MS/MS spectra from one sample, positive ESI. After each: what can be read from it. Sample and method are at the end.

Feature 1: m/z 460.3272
{57.070, 9} "C4H9+"|{71.086, 9} "C5H11+"|{81.070, 7} "C6H9+"|{84.045, 27} "C4H6NO+"|{130.050, 100} "C5H8NO3+"|{158.082, 14} "C7H12NO3+"|{159.065, 13} "C7H11O4+"|{163.075, 6} "C10H11O2+"|{204.087, 30} "C8H14NO5+"|{313.273, 31}
Annotation: Ion C24H46NO7+, likely [M+H]+ of C24H45NO7; structure open. Class: Carboxylic acids and derivatives. Estimated probability 0.86. RT = 332 s.
Ranked candidates for C24H45NO7 [M+H]+: CCCCCCCCCCCCCCCC(=O)OCC(O)COC(=O)CCC(N)C(=O)O (in silico), p=11%; something else, p=89%

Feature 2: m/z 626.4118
{57.070, 35} "C4H9+"|{85.029, 55} "C4H5O2+"|{97.029, 100} "C5H5O2+"|{99.044, 40} "C5H7O2+"|{109.029, 34} "C6H5O2+"|{109.102, 33} "C8H13+"|{127.039, 96} "C6H7O3+"|{145.050, 52} "C6H9O4+"|{267.268, 41} "C18H35O+"|{429.321, 53} "C24H45O6+ loss of C6H15NO6"
Annotation: Tentatively CCCCCCCCCCCCCCCCCC(=O)OCC1OC(OC2OC(CO)C(O)C(O)C2O)C(O)C(O)C1O or a related isomer (C30H56O12, [M+NH4]+). Estimated probability 0.52. RT = 345 s

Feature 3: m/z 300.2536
{57.070, 12} "C4H9+"|{71.086, 10} "C5H11+"|{76.040, 100} "C2H6NO2+"|{83.086, 4} "C6H11+"|{85.101, 7} "C6H13+"|{95.086, 12} "C7H11+"|{109.101, 9} "C8H13+ loss of C9H21NO3"|{118.087, 8} "C5H12NO2+ loss of C12H22O"|{183.174, 8} "C12H23O+ loss of C5H11NO2"|{258.207, 12} "C14H28NO3+ loss of C3H6"
Annotation: Ion C17H34NO3+, likely [M+H]+ of C17H33NO3; structure open. Class: Carboxylic acids and derivatives. Estimated probability 0.97. RT = 349 s.
Ranked candidates for C17H33NO3 [M+H]+: Gly-C15:0, CCCCCCCCCCCCCCC(=O)NCC(=O)O, p=30%; propan-2-yl 2-(dodecanoylamino)acetate, CCCCCCCCCCCC(=O)NCC(=O)OC(C)C, p=4%; something else, p=66%

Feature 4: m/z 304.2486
{121.101, 11} "C9H13+ loss of C7H21NO4"|{139.112, 22} "C9H15O+ loss of C7H19NO3"|{185.118, 22}|{203.128, 100} "C10H19O4+ loss of C6H15N"|{245.175, 14} "C13H25O4+ loss of C3H9N"
Annotation: Likely Diisopropyl sebacate, CC(C)OC(=O)CCCCCCCCC(=O)OC(C)C (C16H30O4, [M+NH4]+). Class: Fatty Acyls. Estimated probability 0.78. RT = 359 s.
Ranked candidates for C16H30O4 [M+NH4]+: Diisopropyl sebacate, CC(C)OC(=O)CCCCCCCCC(=O)OC(C)C, p=78%; something else, p=22%

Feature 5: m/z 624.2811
{82.065, 4}|{105.034, 33} "C7H5O+"|{163.076, 100} "C10H11O2+"|{203.232, 6}|{283.263, 25}|{284.268, 11}|{392.187, 6} "C24H26NO4+"
Annotation: Ion C34H42NO10+, likely [M+NH4]+ of C34H38O10; structure open. Class: Benzene and substituted derivatives. This scan alone may not settle the call. Estimated probability 0.91. RT = 372 s

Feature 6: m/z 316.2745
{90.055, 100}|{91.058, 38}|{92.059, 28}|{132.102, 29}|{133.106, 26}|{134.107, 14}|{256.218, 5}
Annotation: By mass alone: 90.055 C3H8NO2+. Formula: undetermined. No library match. RT = 373 s

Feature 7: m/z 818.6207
{57.071, 22} "C4H9+"|{71.086, 28} "C5H11+"|{73.065, 8} "C4H9O+"|{85.102, 15} "C6H13+"|{87.044, 18} "C4H7O2+"|{89.060, 100} "C4H9O2+"|{97.102, 6} "C7H13+"|{117.091, 6} "C6H13O2+"|{133.086, 39} "C6H13O3+"|{177.112, 9} "C8H17O4+"
Annotation: Tentatively CCCCCCCCCCCCCCCOCCOCCOCCOCCOCCOCCOCCOCCOCCOCCOCCOCCOCCO or a related isomer (C41H84O14, [M+NH4]+). Class: Organooxygen compounds. Estimated probability 0.51. RT = 396 s.
Ranked candidates for C41H84O14 [M+NH4]+: CCCCCCCCCCCCCCCOCCOCCOCCOCCOCCOCCOCCOCCOCCOCCOCCOCCOCCO, p=51%; something else, p=49%

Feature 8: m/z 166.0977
{68.943, 22}|{113.964, 8}|{115.964, 31}|{120.081, 11}|{124.076, 17} "C7H10NO+ loss of CH2N2"|{124.087, 100} "C6H10N3+ loss of C2H2O"|{125.071, 12} "C6H9N2O+ loss of C2H3N"|{142.967, 31}|{155.975, 11}|{166.098, 25} "precursor"
Annotation: Ion C8H12N3O+, likely [M+H]+ of C8H11N3O; structure open. This scan alone may not settle the call. Estimated probability 0.89. RT = 614 s.
Ranked candidates for C8H11N3O [M+H]+: N-(4,6-dimethylpyrimidin-2-yl)acetamide, CC(=O)Nc1nc(C)cc(C)n1, p=15%; something else, p=85%

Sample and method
Species: Homo sapiens
Mass spectrometer: Q Exactive
Material: skin swab
Data set: Pharm vs Control Skin study
Accession: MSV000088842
